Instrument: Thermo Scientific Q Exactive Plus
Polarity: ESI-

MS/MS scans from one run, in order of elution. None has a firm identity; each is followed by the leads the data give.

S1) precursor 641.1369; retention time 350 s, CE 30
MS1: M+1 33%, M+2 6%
[125.0238,24]  [137.0244,61](C7H5O3-)
[151.0034,29]  [178.9986,56]
[253.0373,20]  [270.0174,35]
[271.0245,150]  [287.0196,59]
[315.9838,22]  [316.0228,999](C15H8O8-•)
[317.0299,235](C15H9O8-)  [548.1660,21]
[641.1367,748](C27H29O18- (precursor))
Interpretation: [M-H]- of C27H30O18; a weak lead is O=c1c(OC2OC(CO)C(OC3OC(CO)C(O)C(O)C3O)C(O)C2O)c(-c2cc(O)c(O)c(O)c2)oc2cc(O)cc(O)c12 or something close to it. Class: Flavonoids.
Chance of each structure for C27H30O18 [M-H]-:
O=c1c(OC2OC(CO)C(OC3OC(CO)C(O)C(O)C3O)C(O)C2O)c(-c2cc(O)c(O)c(O)c2)oc2cc(O)cc(O)c12 0.14
O=c1c(OC2OC(COC3OC(CO)C(O)C(O)C3O)C(O)C(O)C2O)c(-c2cc(O)c(O)c(O)c2)oc2cc(O)cc(O)c12 0.14
myricetin 3-O-glucosyl-(1->2)-glucoside, O=c1c(OC2OC(CO)C(O)C(O)C2OC2OC(CO)C(O)C(O)C2O)c(-c2cc(O)c(O)c(O)c2)oc2cc(O)cc(O)c12 0.07
not listed 0.65

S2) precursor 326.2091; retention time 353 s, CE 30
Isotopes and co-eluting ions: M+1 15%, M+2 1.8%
[71.0138,25](C3H3O2-)  [115.0037,28](C4H3O4-)
[116.0717,303](C5H10NO2-)  [147.0449,29](C9H7O2- (C7H21N3O2 lost))
[152.0483,34](C8H8O3-•)  [155.1192,36](C8H15N2O- (C8H13NO3 lost))
[169.1348,307](C9H17N2O- (C7H11NO3 lost))  [209.1301,34](C11H17N2O2- (C5H11NO2 lost))
[211.0615,318]  [213.1243,100](C10H17N2O3- (C6H11NO lost))
[282.2202,34]  [289.0721,40]
[290.0757,27]  [326.2090,999](C16H28N3O4- (precursor))
Interpretation: Ion formula C16H28N3O4-; adduct and structure open.

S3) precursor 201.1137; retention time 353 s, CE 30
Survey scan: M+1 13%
[52.9556,21]  [59.0139,999](C2H3O2- (C8H14O2 lost))
[99.9951,23]  [100.9533,31]
[116.9404,23]  [201.1133,442](C10H17O4- (precursor))
Interpretation: Likely formula C10H18O4 ([M-H]-, ion C10H17O4-).

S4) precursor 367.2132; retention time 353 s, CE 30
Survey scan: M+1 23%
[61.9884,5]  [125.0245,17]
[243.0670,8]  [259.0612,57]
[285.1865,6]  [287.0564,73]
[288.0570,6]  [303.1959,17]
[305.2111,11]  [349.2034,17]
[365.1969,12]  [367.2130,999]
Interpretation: Best ion formula, uncertain: C20H31O6-.

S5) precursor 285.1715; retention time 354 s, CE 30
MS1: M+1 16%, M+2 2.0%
[57.0348,7](C3H5O-)  [83.0503,8](C5H7O-)
[101.0609,11](C5H9O2- (C10H16O3 lost))  [113.0972,16](C7H13O- (C8H12O4 lost))
[120.1145,6]  [139.1126,15](C9H15O- (C6H10O4 lost))
[141.0920,17](C8H13O2- (C7H12O3 lost))  [185.9020,7]
[267.1595,9](C15H23O4- (H2O lost))  [285.1712,999](C15H25O5- (precursor))
Interpretation: [M-H]- of C15H26O5; best candidate, uncertain: 6-oxopentadecanedioic acid, O=C(O)CCCCCCCCC(=O)CCCCC(=O)O. Class: Fatty Acyls.
Chance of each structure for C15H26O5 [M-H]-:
6-oxopentadecanedioic acid, O=C(O)CCCCCCCCC(=O)CCCCC(=O)O 0.58
CC(C)CC(=O)C1(O)OC2C(CCC(C)(O)C2O)C1C 0.03
not listed 0.39

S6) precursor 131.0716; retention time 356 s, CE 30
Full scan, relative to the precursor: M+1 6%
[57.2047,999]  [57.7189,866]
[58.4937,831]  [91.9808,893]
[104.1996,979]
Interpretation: Ion formula C6H11O3-; adduct and structure open. This scan alone may not settle the call. Some main peaks are unassigned, so the spectrum may be mixed.

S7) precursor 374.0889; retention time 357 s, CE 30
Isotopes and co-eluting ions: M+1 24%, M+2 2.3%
[84.0091,999](C3H2NO2-)  [96.1271,20]
[109.0295,39]  [125.0248,61](C6H5O3-)
[137.0247,45](C7H5O3-)  [151.0416,22]
[179.0360,24]  [187.0412,24]
[203.0724,49]  [205.0520,27]
[245.0821,109](C14H13O4- (C4H3NO4 lost))  [289.0721,401](C15H13O6- (C3H3NO2 lost))
[343.1077,20]
Interpretation: Best ion formula, uncertain: C18H16NO8-.

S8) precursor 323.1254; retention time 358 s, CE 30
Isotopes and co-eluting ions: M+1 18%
[59.0140,363](C2H3O2-)  [71.0139,81](C3H3O2-)
[89.0245,85](C3H5O3-)  [101.0243,72](C4H5O3-)
[113.9806,20]  [119.0350,21]
[161.0722,180](C9H9N2O- (C6H10O5 lost))  [175.0876,270](C10H11N2O- (C5H8O5 lost))
[189.0672,999](C10H9N2O2- from *n1c(=O)c(=O)[nH]c2cc(C)c(C)cc21)  [190.0703,37]
[203.0830,404](C11H11N2O2- from *Cn1c(=O)c(=O)[nH]c2cc(C)c(C)cc21)  [204.0862,27]
[323.1253,692](C15H19N2O6- (precursor))
Interpretation: [M-H]- of C15H20N2O6, probably Quinoxalinedione + 2Methyl +, Cc1cc2[nH]c(=O)c(=O)n(CC(O)C(O)C(O)CO)c2cc1C. Class: Diazanaphthalenes.
Chance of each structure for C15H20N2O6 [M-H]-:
Quinoxalinedione + 2Methyl +, Cc1cc2[nH]c(=O)c(=O)n(CC(O)C(O)C(O)CO)c2cc1C 0.83
not listed 0.17
